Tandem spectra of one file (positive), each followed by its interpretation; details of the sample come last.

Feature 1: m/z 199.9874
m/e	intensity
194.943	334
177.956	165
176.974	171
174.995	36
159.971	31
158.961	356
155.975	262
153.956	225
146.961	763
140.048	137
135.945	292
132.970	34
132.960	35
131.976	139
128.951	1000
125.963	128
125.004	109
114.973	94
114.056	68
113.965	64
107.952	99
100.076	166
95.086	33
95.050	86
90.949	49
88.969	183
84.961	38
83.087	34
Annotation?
Reads as inorganic or metal-containing ion. (p = 0.80). Retention time: 8.8 min.

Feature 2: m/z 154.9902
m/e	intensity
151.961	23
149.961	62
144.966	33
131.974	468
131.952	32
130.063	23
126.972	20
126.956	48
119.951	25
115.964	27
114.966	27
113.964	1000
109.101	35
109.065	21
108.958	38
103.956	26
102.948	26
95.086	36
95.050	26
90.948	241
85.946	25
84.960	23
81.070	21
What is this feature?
Reads as inorganic or metal-containing ion. (p = 0.80). Retention time: 8.9 min.

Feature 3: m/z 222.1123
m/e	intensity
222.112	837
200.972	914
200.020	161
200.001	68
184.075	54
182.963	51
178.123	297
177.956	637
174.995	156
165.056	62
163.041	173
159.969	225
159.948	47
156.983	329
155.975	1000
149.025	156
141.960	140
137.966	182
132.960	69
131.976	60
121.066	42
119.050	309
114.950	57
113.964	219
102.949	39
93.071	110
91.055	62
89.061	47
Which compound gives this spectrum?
Ion formula C12H16NO3+; adduct and structure open. A better scan would help confirm this. Much of the strong signal is not assigned to this ion. Retention time: 8.6 min.

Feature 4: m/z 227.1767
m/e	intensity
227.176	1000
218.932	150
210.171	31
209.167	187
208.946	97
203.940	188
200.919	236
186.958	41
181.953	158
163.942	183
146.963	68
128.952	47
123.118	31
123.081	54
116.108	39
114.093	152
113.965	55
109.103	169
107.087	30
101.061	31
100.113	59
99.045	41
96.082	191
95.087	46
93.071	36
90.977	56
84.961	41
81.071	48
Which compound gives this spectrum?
Ion formula probably C12H23N2O2+. This spectrum alone may not be enough to confirm it. Retention time: 8.9 min.

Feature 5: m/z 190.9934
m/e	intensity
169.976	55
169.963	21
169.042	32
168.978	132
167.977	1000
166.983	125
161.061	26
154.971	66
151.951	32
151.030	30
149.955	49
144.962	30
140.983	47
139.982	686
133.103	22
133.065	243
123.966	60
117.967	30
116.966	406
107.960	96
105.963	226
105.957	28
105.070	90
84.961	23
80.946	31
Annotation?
Reads as inorganic or metal-containing ion. (p = 0.80). Retention time: 8.9 min.

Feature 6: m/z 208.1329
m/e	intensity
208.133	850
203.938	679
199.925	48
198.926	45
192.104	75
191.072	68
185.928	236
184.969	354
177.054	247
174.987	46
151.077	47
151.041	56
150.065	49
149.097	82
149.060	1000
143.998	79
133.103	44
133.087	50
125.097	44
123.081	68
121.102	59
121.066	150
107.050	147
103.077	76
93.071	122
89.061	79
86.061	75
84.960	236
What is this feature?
Ion formula probably C12H18NO2+. Retention time: 8.7 min.

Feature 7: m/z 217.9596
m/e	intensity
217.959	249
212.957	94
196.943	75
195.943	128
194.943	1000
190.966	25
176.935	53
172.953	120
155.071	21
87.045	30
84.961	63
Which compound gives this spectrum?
Reads as inorganic or metal-containing ion. (p = 0.80). Retention time: 8.9 min.

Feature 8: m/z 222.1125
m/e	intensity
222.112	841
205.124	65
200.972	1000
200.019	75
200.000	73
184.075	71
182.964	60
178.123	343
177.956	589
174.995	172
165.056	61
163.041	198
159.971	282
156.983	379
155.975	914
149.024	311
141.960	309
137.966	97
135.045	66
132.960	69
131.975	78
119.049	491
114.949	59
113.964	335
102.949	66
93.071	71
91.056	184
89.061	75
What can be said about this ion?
Ion formula probably C12H16NO3+. This spectrum alone may not be enough to confirm it. Much of the strong signal is not assigned to this ion. Retention time: 9.0 min.

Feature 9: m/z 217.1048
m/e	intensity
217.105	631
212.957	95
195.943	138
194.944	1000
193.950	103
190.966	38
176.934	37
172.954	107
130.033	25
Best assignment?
Reads as inorganic or metal-containing ion. (p = 0.80). Retention time: 8.9 min.

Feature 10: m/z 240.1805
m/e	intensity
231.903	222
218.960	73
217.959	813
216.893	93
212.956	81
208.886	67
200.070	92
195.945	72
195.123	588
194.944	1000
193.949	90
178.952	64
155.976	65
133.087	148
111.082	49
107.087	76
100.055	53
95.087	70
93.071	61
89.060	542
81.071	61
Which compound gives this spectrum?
Likely formula C10H22O5 ([M+NH4]+, ion C10H26NO5+). Much of the strong signal is not assigned to this ion. Retention time: 8.8 min.

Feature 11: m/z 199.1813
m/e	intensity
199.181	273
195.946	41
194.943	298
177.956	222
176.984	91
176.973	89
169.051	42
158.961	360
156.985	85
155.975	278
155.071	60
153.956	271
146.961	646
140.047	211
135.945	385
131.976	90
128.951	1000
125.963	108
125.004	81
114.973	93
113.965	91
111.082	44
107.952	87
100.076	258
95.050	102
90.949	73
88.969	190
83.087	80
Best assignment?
Ion formula probably C11H23N2O+. This spectrum alone may not be enough to confirm it. Much of the strong signal is not assigned to this ion. Retention time: 8.6 min.

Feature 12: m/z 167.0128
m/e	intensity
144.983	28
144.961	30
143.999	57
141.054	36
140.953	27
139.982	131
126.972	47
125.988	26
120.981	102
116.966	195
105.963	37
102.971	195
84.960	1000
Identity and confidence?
Reads as inorganic or metal-containing ion. (p = 0.80). Retention time: 8.9 min.

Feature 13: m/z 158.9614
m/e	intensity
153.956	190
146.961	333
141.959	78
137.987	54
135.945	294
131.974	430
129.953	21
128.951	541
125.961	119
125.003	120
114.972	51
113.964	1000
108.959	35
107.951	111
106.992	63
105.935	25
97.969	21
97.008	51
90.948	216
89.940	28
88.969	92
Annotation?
Reads as inorganic or metal-containing ion. (p = 0.80). Retention time: 8.7 min.

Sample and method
Source given for the study: environmental samples
Mass spectrometer: Q Exactive
Study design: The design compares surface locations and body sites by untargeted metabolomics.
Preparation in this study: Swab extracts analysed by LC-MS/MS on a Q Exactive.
Material: car surface swab
Area: Driver
Data set: MS Human habitat Group 3
Tags: Human Habitats, Environmental Chemistry, GNPS, MS 2016
MassIVE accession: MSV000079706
